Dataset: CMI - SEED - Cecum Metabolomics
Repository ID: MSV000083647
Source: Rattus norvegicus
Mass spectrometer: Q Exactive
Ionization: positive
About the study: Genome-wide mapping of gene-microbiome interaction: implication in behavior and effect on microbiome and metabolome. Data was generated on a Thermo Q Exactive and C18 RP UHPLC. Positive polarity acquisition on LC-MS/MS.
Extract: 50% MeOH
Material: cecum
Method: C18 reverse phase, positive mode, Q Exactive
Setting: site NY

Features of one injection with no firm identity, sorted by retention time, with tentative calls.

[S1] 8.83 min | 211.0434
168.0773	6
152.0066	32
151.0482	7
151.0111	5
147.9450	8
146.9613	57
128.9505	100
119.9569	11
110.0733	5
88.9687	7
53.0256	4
Likely inorganic or metal-containing ion. Estimated probability 0.80.

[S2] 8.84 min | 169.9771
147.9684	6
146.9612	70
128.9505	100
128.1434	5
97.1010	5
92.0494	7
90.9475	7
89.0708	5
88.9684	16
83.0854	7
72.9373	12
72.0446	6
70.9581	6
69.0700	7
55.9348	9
Likely inorganic or metal-containing ion. Estimated probability 0.80.

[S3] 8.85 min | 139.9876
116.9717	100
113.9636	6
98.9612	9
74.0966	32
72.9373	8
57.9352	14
Likely inorganic or metal-containing ion. A better scan would help confirm this. Estimated probability 0.78.

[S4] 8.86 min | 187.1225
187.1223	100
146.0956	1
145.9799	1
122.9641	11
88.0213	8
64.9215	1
Tentative composition C12H15N2+. This ion alone may not settle the call.

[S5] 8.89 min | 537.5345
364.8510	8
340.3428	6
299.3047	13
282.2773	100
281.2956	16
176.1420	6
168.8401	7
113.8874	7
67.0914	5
Composition C34H69N2O2+; not identified further. A better scan would help confirm this.

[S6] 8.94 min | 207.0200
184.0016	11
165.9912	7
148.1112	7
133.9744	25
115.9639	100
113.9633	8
Likely inorganic or metal-containing ion. A better scan would help confirm this. Estimated probability 0.78.

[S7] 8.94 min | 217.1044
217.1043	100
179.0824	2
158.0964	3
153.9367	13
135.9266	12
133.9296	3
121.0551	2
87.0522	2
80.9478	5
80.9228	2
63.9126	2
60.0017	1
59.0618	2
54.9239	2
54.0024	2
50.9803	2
Likely inorganic or metal-containing ion. A better scan would help confirm this. Estimated probability 0.78.

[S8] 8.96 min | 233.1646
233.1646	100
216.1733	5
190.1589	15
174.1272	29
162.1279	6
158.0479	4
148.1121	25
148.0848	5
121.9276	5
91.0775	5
C14H21N2O+; most likely C14H20N2O as [M+H]+. No structure assigned. Estimated probability 0.78.
Peaks:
  233.1646: C14H21N2O+ (precursor)
  190.1589: C13H20N+
  174.1272: C12H16N+
  162.1279: C11H16N+
  148.1121: C10H14N+
